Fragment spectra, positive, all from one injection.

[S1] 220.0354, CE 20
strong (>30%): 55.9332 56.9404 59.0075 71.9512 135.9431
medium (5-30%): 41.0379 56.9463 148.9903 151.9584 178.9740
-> Reads as inorganic or metal-containing ion. Confidence 0.65. The spectrum may be mixed. RT = 1311 s

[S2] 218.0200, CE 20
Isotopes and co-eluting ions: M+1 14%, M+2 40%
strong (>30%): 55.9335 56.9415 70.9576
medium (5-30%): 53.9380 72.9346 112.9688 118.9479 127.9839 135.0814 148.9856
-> Reads as inorganic or metal-containing ion. Confidence 0.65. RT = 1313 s

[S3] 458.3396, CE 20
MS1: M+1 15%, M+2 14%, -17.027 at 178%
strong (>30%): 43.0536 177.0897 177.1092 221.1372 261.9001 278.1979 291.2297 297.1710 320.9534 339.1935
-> Tentative composition C25H48NO6+. This ion alone may not settle the call. Much of the strong signal is not assigned to this ion. RT = 1314 s

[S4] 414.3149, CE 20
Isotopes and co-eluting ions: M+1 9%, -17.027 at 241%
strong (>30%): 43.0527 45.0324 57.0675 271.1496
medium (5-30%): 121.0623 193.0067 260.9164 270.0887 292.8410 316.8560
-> Tentative composition C23H44NO5+. This ion alone may not settle the call. Confidence 0.67. RT = 1314 s

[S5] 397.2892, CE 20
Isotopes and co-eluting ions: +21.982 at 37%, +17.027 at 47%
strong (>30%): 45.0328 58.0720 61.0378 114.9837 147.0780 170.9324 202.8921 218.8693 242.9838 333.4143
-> Tentative composition C23H41O5+. This scan alone may not settle the call. Much of the strong signal is not assigned to this ion. RT = 1316 s

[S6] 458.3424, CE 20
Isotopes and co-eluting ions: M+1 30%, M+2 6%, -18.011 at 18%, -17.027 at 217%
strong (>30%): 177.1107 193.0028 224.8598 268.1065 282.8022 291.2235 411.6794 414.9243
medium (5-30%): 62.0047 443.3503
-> Tentative composition C25H48NO6+. This ion alone may not settle the call. Much of the strong signal is not assigned to this ion. RT = 1315 s

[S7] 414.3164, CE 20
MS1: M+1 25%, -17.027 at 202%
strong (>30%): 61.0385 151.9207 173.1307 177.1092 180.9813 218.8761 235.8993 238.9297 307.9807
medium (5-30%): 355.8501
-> Tentative composition C23H44NO5+. This ion alone may not settle the call. Much of the strong signal is not assigned to this ion. RT = 1314 s

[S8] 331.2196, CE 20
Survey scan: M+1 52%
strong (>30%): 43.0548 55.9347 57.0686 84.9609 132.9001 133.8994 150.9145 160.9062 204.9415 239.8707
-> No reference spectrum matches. No formula scored well. By mass alone: 57.0686 C4H9+, 43.0548 C3H7+. RT = 1311 s

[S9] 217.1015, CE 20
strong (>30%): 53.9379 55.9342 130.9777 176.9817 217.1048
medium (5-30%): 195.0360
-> Reads as inorganic or metal-containing ion. This scan alone may not settle the call. Confidence 0.78. RT = 1315 s

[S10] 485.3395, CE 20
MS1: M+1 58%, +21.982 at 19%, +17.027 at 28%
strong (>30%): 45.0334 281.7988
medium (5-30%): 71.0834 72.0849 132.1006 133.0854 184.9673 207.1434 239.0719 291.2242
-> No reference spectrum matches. No formula scored well. By mass alone: 71.0834 C5H11+, 45.0334 C2H5O+. RT = 1312 s

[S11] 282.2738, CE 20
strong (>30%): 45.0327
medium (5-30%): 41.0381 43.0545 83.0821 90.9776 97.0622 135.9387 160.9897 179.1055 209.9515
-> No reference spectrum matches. No formula scored well. By mass alone: 45.0327 C2H5O+, 43.0545 C3H7+, 41.0381 C3H5+. The spectrum may be mixed. RT = 1316 s

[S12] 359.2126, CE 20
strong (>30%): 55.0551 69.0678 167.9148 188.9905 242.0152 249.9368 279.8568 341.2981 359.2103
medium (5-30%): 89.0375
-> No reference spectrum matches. No formula scored well. By mass alone: 69.0678 C5H9+, 55.0551 C4H7+. The spectrum may be mixed. RT = 1313 s

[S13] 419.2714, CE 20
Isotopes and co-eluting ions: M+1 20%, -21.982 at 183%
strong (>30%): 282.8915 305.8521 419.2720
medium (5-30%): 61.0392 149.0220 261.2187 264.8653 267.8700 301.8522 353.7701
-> Tentative composition C23H40NaO5+. This ion alone may not settle the call. Much of the strong signal is not assigned to this ion. RT = 1314 s

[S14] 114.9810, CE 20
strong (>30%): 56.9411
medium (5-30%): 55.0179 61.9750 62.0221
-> Reads as inorganic or metal-containing ion. Confidence 0.65. RT = 1314 s

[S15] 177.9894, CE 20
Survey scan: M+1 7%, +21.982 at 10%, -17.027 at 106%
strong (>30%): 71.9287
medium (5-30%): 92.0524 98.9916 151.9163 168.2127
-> Reads as inorganic or metal-containing ion. This scan alone may not settle the call. Confidence 0.78. RT = 1312 s

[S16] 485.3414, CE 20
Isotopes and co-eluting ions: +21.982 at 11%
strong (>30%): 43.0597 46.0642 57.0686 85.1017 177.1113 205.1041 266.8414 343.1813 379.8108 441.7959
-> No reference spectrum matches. No formula scored well. By mass alone: 85.1017 C6H13+, 57.0686 C4H9+, 46.0642 C2H8N+. RT = 1311 s

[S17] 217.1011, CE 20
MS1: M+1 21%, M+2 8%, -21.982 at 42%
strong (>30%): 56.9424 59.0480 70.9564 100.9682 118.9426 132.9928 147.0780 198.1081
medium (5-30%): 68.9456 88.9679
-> Reads as inorganic or metal-containing ion. This scan alone may not settle the call. Confidence 0.78. RT = 1313 s

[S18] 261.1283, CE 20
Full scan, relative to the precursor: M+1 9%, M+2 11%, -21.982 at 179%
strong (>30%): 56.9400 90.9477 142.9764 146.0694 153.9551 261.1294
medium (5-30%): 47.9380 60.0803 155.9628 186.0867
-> Tentative composition C10H22NaO6+. This ion alone may not settle the call. Much of the strong signal is not assigned to this ion. RT = 1313 s

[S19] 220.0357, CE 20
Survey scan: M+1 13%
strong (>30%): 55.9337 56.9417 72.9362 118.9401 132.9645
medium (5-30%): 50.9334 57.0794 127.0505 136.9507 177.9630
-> Reads as inorganic or metal-containing ion. Confidence 0.65. RT = 1315 s

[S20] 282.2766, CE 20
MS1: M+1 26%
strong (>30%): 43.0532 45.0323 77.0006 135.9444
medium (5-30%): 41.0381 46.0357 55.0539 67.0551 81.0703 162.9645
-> Tentative composition C18H36NO+. This scan alone may not settle the call. Confidence 0.88. RT = 1315 s

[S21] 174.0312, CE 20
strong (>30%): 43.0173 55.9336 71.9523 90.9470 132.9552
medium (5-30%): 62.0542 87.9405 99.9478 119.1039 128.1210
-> Reads as inorganic or metal-containing ion. Confidence 0.65. The spectrum may be mixed. RT = 1311 s

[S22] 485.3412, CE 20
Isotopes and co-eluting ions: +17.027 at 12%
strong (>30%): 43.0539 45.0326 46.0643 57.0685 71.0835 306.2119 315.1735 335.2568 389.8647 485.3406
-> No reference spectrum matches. No formula scored well. By mass alone: 57.0685 C4H9+, 46.0643 C2H8N+, 45.0326 C2H5O+. RT = 1311 s

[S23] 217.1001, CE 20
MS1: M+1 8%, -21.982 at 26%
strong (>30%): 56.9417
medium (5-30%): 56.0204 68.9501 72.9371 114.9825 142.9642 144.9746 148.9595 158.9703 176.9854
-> Reads as inorganic or metal-containing ion. This scan alone may not settle the call. Confidence 0.78. RT = 1315 s

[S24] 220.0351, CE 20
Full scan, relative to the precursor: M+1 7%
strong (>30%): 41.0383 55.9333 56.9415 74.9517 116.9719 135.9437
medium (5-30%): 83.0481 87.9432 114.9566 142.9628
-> Reads as inorganic or metal-containing ion. Confidence 0.65. RT = 1312 s

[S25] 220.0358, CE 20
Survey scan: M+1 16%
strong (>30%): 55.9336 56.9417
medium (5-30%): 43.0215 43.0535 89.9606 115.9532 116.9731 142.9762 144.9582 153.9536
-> Reads as inorganic or metal-containing ion. Confidence 0.65. RT = 1312 s

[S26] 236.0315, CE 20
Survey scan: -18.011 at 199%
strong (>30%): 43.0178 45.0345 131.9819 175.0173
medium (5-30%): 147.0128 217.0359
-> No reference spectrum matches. No formula scored well. By mass alone: 45.0345 C2H5O+, 43.0178 C2H3O+. RT = 1311 s

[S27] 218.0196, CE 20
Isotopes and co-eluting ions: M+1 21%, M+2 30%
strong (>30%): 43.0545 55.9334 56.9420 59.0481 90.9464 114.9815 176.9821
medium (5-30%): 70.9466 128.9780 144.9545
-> Reads as inorganic or metal-containing ion. Confidence 0.65. RT = 1314 s

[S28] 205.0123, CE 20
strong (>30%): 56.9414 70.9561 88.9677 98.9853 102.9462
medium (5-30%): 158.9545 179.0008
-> Reads as inorganic or metal-containing ion. Confidence 0.65. RT = 1315 s

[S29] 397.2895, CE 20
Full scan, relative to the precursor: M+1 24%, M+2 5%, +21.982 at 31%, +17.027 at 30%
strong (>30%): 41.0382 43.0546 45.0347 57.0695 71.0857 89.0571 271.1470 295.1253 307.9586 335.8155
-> Tentative composition C23H41O5+. This scan alone may not settle the call. Much of the strong signal is not assigned to this ion. RT = 1315 s

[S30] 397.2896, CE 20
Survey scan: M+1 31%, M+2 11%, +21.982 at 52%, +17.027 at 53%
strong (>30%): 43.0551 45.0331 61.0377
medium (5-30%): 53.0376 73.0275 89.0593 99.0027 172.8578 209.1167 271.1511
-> Tentative composition C23H41O5+. This scan alone may not settle the call. Confidence 0.70. RT = 1315 s.
Possible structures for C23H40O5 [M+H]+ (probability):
  Pimilprost, CCCCC(C)CC(O)C=CC1C(O)CC2CC(CCOCC(=O)OC)CC21 (0.17)
  something else (0.83)

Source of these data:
Species: Homo sapiens
Instrument: Bruker TIMS tof MS
Preparation in this study: Urine centrifuged, passed through 10 kDa FASP membrane (filtrate and residue collected) or left untreated, water-diluted; reversed-phase C18 LC, Bruker timsTOF/QTOF, positive mode, auto-MS/MS.
Sample metadata: material: urine; extract: untreated raw urine; factor: Metabolite peak Area; sample source: Urine; chromatography: Reversed phase; Bruker Intensity Solo 1.8 C18-2 (2.1 × 100 mm 1.8 μm 90 Å)
Title: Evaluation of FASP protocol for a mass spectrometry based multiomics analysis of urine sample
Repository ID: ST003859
